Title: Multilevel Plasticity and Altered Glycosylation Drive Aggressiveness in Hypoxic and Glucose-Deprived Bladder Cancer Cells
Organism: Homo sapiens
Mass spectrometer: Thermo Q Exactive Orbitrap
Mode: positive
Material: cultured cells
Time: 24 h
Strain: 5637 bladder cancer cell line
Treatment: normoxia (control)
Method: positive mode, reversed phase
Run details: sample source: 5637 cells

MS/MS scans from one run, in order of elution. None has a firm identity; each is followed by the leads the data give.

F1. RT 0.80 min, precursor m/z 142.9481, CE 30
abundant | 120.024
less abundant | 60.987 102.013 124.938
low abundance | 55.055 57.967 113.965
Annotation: Precursor loses H2O to 124.938.

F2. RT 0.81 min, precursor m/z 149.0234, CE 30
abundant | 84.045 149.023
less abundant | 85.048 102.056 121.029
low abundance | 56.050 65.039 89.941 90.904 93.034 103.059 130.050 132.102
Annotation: Best ion formula, uncertain: C8H5O3+. Some main peaks are unassigned, so the spectrum may be mixed.

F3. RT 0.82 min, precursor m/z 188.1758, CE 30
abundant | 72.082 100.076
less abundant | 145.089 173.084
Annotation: [M+H]+ of C9H21N3O; a weak lead is N1-Acetylspermidine, CC(=O)NCCCNCCCCN or something close to it.
Candidates for C9H21N3O [M+H]+, with the chance of each: 41% N1-Acetylspermidine, CC(=O)NCCCNCCCCN; 3% CNCCCNCCCNC(C)=O (in silico); 56% none of these
Peak formulas, by exact mass: 100.076 C5H10NO+ (C4H12N2 lost); 72.082 C4H10N+ (C5H12N2O lost)

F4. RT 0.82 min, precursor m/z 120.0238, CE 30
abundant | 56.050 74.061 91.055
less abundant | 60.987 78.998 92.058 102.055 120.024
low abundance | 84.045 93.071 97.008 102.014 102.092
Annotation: By mass alone: 56.050 C3H6N+. The spectrum may be mixed.

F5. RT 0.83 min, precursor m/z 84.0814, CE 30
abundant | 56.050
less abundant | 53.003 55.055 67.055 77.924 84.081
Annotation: Precursor loses NH3 to 67.055, C2H4 to 56.050. By mass alone: 67.055 C5H7+, 56.050 C3H6N+, 55.055 C4H7+.

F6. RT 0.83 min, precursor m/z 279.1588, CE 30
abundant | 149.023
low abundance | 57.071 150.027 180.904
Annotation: [M+H]+ of C16H22O4; a weak lead is Dibutyl phthalate, CCCCOC(=O)c1ccccc1C(=O)OCCCC or something close to it. Class: Benzene and substituted derivatives.
Candidates for C16H22O4 [M+H]+, with the chance of each: 68% Dibutyl phthalate, CCCCOC(=O)c1ccccc1C(=O)OCCCC; 9% Diisobutyl phthalate, CC(C)COC(=O)c1ccccc1C(=O)OCC(C)C; 23% none of these
Peak formulas, by exact mass: 149.023 C8H5O3+ (C8H18O lost); 57.071 C4H9+

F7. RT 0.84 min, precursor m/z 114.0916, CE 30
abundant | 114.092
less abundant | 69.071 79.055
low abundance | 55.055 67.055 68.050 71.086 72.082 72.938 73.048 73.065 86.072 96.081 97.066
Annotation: Tentatively Caprolactam, OC1=NCCCCC1 (C6H11NO, [M+H]+).
Candidates, with the chance of each: 66% Caprolactam, OC1=NCCCCC1 as [M+H]+; 4% Aminocaproic acid, NCCCCCC(=O)O as [M+H-H2O]+; 30% none of these
Peak formulas, by exact mass: 114.092 C6H12NO+ (precursor); 97.066 C6H9O+ (NH3 lost); 96.081 C6H10N+ (H2O lost); 79.055 C6H7+ (H2O + NH3 lost); 73.065 C4H9O+ (C2H3N lost); 72.082 C4H10N+ (C2H2O lost); 71.086 C5H11+ (HNCO lost); 69.071 C5H9+ (CH3NO lost); 68.050 C4H6N+ (C2H6O lost); 67.055 C5H7+ (CH5NO lost); 55.055 C4H7+ (C2H5NO lost)

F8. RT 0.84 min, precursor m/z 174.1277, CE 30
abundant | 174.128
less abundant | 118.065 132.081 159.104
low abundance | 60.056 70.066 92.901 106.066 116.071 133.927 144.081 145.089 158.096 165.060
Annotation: Likely 2,2,4-Trimethyl-1,2-dihydroquinoline, CC1=CC(C)(C)Nc2ccccc21 (C12H15N, [M+H]+).
Candidates for C12H15N [M+H]+, with the chance of each: 85% 2,2,4-Trimethyl-1,2-dihydroquinoline, CC1=CC(C)(C)Nc2ccccc21; 15% none of these
Peak formulas, by exact mass: 174.128 C12H16N+ (precursor); 159.104 C11H13N+•; 145.089 C10H11N+•; 144.081 C10H10N+ (C2H6 lost); 132.081 C9H10N+ (C3H6 lost); 118.065 C8H8N+ (C4H8 lost); 106.066 C7H8N+ (C5H8 lost); 70.066 C4H8N+ (C8H8 lost)

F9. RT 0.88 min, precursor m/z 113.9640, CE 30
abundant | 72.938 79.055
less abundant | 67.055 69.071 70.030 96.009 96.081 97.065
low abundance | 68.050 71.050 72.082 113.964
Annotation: Likely iron adduct ion: FeC2H4NO+. The spectrum may be mixed.

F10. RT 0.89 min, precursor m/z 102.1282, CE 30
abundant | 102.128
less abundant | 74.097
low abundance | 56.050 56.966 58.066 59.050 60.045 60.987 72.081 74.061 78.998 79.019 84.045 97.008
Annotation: Likely Triethylamine, CCN(CC)CC (C6H15N, [M+H]+).

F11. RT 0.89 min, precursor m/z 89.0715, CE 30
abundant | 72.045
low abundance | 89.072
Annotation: Likely formula C3H8N2O ([M+H]+, ion C3H9N2O+).
Candidates for C3H8N2O [M+H]+, with the chance of each: 7% 1,1-Dimethylurea, CN(C)C(N)=O; 4% alaninamide, CC(N)C(N)=O; 3% beta-alaninamide, NCCC(N)=O; 86% none of these
Peak formulas, by exact mass: 89.072 C3H9N2O+ (precursor); 72.045 C3H6NO+ (NH3 lost)

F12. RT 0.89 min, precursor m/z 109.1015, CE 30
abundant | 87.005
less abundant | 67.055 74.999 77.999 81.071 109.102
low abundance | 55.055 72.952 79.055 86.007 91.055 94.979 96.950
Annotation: The ion is C8H13+. A better scan would help confirm this. Some main peaks are unassigned, so the spectrum may be mixed.

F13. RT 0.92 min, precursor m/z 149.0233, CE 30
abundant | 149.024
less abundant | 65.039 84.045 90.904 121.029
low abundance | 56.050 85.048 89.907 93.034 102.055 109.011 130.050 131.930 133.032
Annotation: The ion is C8H5O3+. Possibly formed in the source.

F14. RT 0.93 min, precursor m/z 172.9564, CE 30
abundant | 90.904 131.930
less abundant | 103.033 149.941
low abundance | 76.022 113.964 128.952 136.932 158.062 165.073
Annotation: Likely inorganic or metal-containing ion. The spectrum may be mixed.

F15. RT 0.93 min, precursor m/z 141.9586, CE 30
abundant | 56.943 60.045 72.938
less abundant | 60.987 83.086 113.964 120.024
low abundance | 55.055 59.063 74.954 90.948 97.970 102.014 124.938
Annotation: Likely inorganic or metal-containing ion.

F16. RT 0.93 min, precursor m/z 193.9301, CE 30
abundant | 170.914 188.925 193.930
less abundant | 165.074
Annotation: Likely inorganic or metal-containing ion. A better scan would help confirm this.

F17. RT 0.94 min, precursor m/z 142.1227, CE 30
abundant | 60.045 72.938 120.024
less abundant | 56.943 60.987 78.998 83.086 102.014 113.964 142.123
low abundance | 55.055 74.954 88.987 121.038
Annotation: The ion is C8H16NO+. A better scan would help confirm this. Some main peaks are unassigned, so the spectrum may be mixed. The spectrum may be mixed.

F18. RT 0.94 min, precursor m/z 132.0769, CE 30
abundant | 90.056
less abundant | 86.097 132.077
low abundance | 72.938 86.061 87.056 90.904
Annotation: Likely Creatine, CN(CC(=O)O)C(=N)N (C4H9N3O2, [M+H]+). Class: Carboxylic acids and derivatives.
Candidates for C4H9N3O2 [M+H]+, with the chance of each: 88% Creatine, CN(CC(=O)O)C(=N)N; 12% none of these
Peak formulas, by exact mass: 132.077 C4H10N3O2+ (precursor); 90.056 C3H8NO2+ (CH2N2 lost)

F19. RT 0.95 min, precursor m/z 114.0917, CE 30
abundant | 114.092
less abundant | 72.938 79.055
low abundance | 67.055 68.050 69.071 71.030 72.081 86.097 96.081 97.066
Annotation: Tentatively Caprolactam, OC1=NCCCCC1 (C6H11NO, [M+H]+).

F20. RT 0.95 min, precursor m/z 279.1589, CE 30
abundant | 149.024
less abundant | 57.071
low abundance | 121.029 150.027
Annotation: [M+H]+ of C16H22O4; a weak lead is Dibutyl phthalate, CCCCOC(=O)c1ccccc1C(=O)OCCCC or something close to it. Class: Benzene and substituted derivatives.
Candidates for C16H22O4 [M+H]+, with the chance of each: 68% Dibutyl phthalate, CCCCOC(=O)c1ccccc1C(=O)OCCCC; 9% Diisobutyl phthalate, CC(C)COC(=O)c1ccccc1C(=O)OCC(C)C; 23% none of these
Peak formulas, by exact mass: 149.024 C8H5O3+ (C8H18O lost); 57.071 C4H9+

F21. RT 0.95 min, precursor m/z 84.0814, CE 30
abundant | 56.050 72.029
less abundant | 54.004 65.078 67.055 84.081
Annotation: Precursor loses NH3 to 67.055, C2H4 to 56.050. By mass alone: 67.055 C5H7+, 56.050 C3H6N+.

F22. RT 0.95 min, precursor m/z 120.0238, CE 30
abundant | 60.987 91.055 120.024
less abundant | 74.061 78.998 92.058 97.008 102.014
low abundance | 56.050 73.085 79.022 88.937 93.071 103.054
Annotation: Precursor loses H2O to 102.014. By mass alone: 56.050 C3H6N+.

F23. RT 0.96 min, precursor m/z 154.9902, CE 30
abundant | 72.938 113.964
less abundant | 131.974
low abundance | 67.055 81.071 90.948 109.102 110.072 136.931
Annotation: Likely inorganic or metal-containing ion.

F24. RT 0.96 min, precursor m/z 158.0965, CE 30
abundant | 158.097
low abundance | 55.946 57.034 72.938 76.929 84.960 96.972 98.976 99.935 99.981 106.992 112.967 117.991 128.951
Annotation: The ion is C11H12N+. Possibly formed in the source.

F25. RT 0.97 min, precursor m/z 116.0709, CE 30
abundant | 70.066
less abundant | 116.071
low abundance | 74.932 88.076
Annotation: Likely Proline, O=C(O)C1CCCN1 (C5H9NO2, [M+H]+). Class: Carboxylic acids and derivatives.
Candidates for C5H9NO2 [M+H]+, with the chance of each: 78% Proline, O=C(O)C1CCCN1; 22% none of these
Peak formulas, by exact mass: 116.071 C5H10NO2+ (precursor); 70.066 C4H8N+ pyrrolinium (proline/pyrrolidine immonium)

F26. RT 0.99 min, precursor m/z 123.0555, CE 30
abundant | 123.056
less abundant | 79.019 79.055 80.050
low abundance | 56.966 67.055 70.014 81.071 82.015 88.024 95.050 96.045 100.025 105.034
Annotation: Best structure, with high confidence: Nicotinamide, NC(=O)c1cccnc1 (C6H6N2O, [M+H]+).

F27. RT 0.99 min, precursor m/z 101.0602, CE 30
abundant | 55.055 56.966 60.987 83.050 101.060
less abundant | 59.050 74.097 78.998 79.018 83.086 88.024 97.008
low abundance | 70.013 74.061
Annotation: Likely formula C5H8O2 ([M+H]+, ion C5H9O2+).

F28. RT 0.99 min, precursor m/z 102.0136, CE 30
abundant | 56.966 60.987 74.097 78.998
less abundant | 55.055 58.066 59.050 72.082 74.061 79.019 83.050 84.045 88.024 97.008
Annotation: Unassigned. The spectrum may be mixed.

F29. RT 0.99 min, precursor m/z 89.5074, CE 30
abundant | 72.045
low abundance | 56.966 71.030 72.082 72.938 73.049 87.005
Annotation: Unknown. The spectrum may be mixed.
